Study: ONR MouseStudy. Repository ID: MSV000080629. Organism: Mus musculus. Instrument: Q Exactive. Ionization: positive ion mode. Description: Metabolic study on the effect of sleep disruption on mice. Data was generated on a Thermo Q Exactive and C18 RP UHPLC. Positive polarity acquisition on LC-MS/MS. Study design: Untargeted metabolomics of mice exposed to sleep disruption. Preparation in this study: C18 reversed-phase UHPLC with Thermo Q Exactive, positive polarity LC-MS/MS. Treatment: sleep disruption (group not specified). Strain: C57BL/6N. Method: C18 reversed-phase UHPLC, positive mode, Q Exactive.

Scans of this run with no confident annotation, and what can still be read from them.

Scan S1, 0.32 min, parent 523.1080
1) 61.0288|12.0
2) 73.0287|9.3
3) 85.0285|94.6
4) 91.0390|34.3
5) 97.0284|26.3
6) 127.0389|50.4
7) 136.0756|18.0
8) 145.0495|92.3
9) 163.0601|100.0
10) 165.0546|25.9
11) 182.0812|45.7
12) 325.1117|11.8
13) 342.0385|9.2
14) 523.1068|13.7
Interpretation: Best ion formula, uncertain: C23H23O14+. Estimated probability 0.64.

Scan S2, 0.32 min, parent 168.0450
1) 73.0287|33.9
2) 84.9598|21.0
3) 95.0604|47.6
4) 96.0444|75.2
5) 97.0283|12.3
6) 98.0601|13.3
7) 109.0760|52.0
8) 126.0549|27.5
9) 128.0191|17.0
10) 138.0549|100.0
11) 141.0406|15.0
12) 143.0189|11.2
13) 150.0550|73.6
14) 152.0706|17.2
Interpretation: Small ions: 95.0604 C5H7N2+, 73.0287 C3H5O2+.

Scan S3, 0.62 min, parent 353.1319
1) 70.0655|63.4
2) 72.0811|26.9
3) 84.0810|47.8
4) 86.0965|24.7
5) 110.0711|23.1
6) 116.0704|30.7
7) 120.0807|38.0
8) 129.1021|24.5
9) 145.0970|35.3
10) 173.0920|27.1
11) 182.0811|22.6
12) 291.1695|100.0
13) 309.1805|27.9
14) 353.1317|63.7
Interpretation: The ion is C14H22N2NaO7+. Another ion of the same compound would help confirm this. Estimated probability 0.91.

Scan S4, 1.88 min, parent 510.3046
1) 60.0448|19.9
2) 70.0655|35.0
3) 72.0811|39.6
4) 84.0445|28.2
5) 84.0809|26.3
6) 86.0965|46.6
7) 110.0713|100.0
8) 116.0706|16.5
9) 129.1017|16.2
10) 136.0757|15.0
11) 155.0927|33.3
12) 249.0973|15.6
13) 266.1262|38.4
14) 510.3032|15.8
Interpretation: Small ions: 110.0713 C5H8N3+, 86.0965 C5H12N+, 72.0811 C4H10N+.

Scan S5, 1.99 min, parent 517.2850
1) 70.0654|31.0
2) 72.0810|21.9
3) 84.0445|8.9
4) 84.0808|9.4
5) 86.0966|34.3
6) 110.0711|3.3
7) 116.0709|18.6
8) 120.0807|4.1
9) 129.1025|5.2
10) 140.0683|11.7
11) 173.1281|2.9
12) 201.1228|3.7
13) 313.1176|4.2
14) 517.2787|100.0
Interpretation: Small ions: 86.0966 C5H12N+, 72.0810 C4H10N+, 70.0654 C4H8N+.

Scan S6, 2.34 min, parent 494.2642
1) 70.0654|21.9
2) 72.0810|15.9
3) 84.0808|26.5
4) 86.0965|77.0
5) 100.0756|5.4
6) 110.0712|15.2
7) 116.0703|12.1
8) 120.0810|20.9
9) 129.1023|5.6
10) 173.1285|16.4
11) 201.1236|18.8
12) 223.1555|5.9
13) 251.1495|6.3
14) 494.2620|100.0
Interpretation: Small ions: 86.0965 C5H12N+, 84.0808 C5H10N+, 70.0654 C4H8N+.

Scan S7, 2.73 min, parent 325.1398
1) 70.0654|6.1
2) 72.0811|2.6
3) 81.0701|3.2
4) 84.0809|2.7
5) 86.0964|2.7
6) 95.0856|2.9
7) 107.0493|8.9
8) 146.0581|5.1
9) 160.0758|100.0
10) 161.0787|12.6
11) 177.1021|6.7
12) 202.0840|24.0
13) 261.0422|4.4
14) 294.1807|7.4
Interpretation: Small ions: 107.0493 C7H7O+, 70.0654 C4H8N+. Ranked ion formulas (unconfirmed): C15H21N2O6+ (score 0.26, explains 78%).

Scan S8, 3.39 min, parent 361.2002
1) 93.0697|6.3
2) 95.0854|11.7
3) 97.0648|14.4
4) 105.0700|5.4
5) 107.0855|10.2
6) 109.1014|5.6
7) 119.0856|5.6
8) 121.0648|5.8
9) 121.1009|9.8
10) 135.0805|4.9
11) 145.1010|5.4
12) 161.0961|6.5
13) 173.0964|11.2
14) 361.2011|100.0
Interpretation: Small ions: 107.0855 C8H11+, 97.0648 C6H9O+, 95.0854 C7H11+.

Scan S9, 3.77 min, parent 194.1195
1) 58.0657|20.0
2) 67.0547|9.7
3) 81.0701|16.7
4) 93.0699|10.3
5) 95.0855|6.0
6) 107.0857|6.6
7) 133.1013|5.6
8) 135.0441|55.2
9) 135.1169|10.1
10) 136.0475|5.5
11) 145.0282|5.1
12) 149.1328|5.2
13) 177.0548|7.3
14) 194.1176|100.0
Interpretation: Small ions: 93.0699 C7H9+, 81.0701 C6H9+, 58.0657 C3H8N+.

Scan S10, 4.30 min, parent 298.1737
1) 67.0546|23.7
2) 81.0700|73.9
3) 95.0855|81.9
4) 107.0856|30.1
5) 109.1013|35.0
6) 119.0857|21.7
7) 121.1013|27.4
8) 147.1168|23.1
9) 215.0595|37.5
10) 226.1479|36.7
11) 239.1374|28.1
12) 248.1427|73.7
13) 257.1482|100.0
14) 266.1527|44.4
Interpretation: Small ions: 109.1013 C8H13+, 95.0855 C7H11+, 81.0700 C6H9+.

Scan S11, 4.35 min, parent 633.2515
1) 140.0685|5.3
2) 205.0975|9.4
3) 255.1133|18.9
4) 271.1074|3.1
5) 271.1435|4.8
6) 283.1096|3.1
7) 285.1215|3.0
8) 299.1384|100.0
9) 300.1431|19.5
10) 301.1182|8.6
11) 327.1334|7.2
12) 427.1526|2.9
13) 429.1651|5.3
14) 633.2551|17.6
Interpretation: Best ion formula, uncertain: C33H37N4O9+. Estimated probability 0.66.

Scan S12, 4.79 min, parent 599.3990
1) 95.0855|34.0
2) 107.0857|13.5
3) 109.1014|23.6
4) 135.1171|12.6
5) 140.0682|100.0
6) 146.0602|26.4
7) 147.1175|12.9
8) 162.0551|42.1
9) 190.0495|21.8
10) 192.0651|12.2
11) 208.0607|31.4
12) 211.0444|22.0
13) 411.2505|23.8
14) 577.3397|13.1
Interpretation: Small ions: 109.1014 C8H13+, 107.0857 C8H11+, 95.0855 C7H11+.
